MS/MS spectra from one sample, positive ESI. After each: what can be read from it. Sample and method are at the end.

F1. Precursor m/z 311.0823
strong (>30%): 108.045 [C6H6NO+] 156.011 [C6H6NO2S+ (piece *S(=O)(=O)c1ccc(N)cc1)] 156.077 [C6H10N3O2+ (piece *Nc1cc(OC)nc(OC)n1)]
medium (5-30%): 92.049 [C6H6N+ (piece *c1ccc(N)cc1)] 127.052 [C5H7N2O2+] 141.054 [C7H9O3+] 154.061 [C6H8N3O2+ (piece *Nc1cc(OC)nc(OC)n1)] 155.069 157.080 173.060 218.022 [C6H8N3O4S+ (piece *S(=O)(=O)Nc1cc(OC)nc(OC)n1)] 230.078 245.103 [C12H13N4O2+] 311.082 [C12H15N4O4S+ (precursor)]
weak (<5%): 109.049 139.040 157.013 158.077 229.075 232.089 236.039 246.104
ID: [M+H]+ of C12H14N4O4S, probably Sulfadimethoxine, COc1cc(NS(=O)(=O)c2ccc(N)cc2)nc(OC)n1. Likely class: Benzene and substituted derivatives. Confidence 0.78. RT = 282 s.
Structure candidates for C12H14N4O4S [M+H]+, most likely first: Sulfadimethoxine, COc1cc(NS(=O)(=O)c2ccc(N)cc2)nc(OC)n1 (0.78); sulphamoprine, COc1cc(OC)nc(NS(=O)(=O)c2ccc(N)cc2)n1 (0.09); Sulfadoxine, COc1ncnc(NS(=O)(=O)c2ccc(N)cc2)c1OC (0.05); not listed (0.08)

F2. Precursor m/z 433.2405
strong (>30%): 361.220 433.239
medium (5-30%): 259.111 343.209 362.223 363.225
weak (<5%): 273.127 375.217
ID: Best ion formula, uncertain: C19H38NaO9+. This scan alone may not settle the call. Confidence 0.84. RT = 279 s.
Structure candidates for C19H38O9 [M+Na]+, most likely first: CCCCOCCOCCOCCOCCOCCOCCOCCC(=O)O (0.16); not listed (0.84)

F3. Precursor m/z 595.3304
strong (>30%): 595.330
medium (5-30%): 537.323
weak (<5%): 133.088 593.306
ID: Best ion formula, uncertain: C33H45N4O6+. The selected precursor is its M+2 isotope peak. RT = 285 s

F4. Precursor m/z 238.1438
strong (>30%): 136.111 [C9H14N+] 148.076 [C9H10NO+] 178.123 [C11H16NO+]
medium (5-30%): 106.067 [C7H8N+] 108.083 109.066 [C7H9O+] 117.071 [C9H9+] 119.086 [C9H11+] 120.087 137.095 [C9H13O+] 150.128 [C10H16N+] 179.127 238.142 [C13H20NO3+ (precursor)]
ID: C13H20NO3+; most likely C13H19NO3 as [M+H]+. No structure assigned. Confidence 0.84. RT = 354 s

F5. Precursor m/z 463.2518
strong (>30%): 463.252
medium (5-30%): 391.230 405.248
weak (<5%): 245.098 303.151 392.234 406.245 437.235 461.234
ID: C20H40NaO10+; most likely C20H40O10 as [M+Na]+. No structure assigned. Confidence 0.89. RT = 268 s.
Structure candidates for C20H40O10 [M+Na]+, most likely first: CCCCOCCOCCOCCOCCOCCOCCOCCOCC(=O)O (0.52); not listed (0.48)

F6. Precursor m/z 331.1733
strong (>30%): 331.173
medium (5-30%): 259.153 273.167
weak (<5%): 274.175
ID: C14H28NaO7+; most likely C14H28O7 as [M+Na]+. No structure assigned. This scan alone may not settle the call. Confidence 0.84. RT = 248 s.
Structure candidates for C14H28O7 [M+Na]+, most likely first: CCCOCCOCCOCCOCCOCCC(=O)O (0.13); 2-[2-[2-[2-(2-butoxyethoxy)ethoxy]ethoxy]ethoxy]acetic acid, CCCCOCCOCCOCCOCCOCC(=O)O (0.09); CC(CO)OCC(C)OCC(C)OCC(C)OCC(=O)O (0.03); not listed (0.75)

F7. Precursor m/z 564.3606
strong (>30%): 133.087 [C6H13O3+ (piece *CCOCCOCCO)] 177.114 [C8H17O4+ (piece *CCOCCOCCOCCO)] 547.331 [C24H51O13+]
medium (5-30%): 131.070 [C6H11O3+] 134.090 175.098 [C8H15O4+] 178.116 221.137 [C10H21O5+ (piece *CCOCCOCCOCCOCCO)] 222.145 265.161 [C19H21O+] 309.192 [C14H29O7+ (piece *CCOCCOCCOCCOCCOCCOCCO)] 415.254 [C18H39O10+ (piece *OCCOCCOCCOCCOCCOCCOCCOCCOCCO)] 548.334
weak (<5%): 239.145 [C17H19O+]
ID: [M+NH4]+ of C24H50O13, probably dodecaethylene glycol, OCCOCCOCCOCCOCCOCCOCCOCCOCCOCCOCCOCCO. Likely class: Organooxygen compounds. Confidence 0.88. RT = 233 s.
Structure candidates for C24H50O13 [M+NH4]+, most likely first: dodecaethylene glycol, OCCOCCOCCOCCOCCOCCOCCOCCOCCOCCOCCOCCO (0.88); not listed (0.12)

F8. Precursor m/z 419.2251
strong (>30%): 419.225 [C18H36NaO9+ (precursor)]
medium (5-30%): 347.205 348.207 361.218
weak (<5%): 149.028 177.114 243.115 287.149 [C12H24NaO6+] 303.177 343.211 345.186 [C15H30NaO7+] 361.181 362.225 393.212 417.210
ID: Tentatively CCCCOCCOCCOCCOCCOCCOCCOCC(=O)O (C18H36O9, [M+Na]+). Likely class: Carboxylic acids and derivatives. Confidence 0.66. RT = 261 s.
Structure candidates for C18H36O9 [M+Na]+, most likely first: CCCCOCCOCCOCCOCCOCCOCCOCC(=O)O (0.66); not listed (0.34)

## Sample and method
Organism listed for the study: Homo sapiens
Mass spectrometer: maXis
Material: child mattress dust
Health: no asthma
Title: Mattress Dust
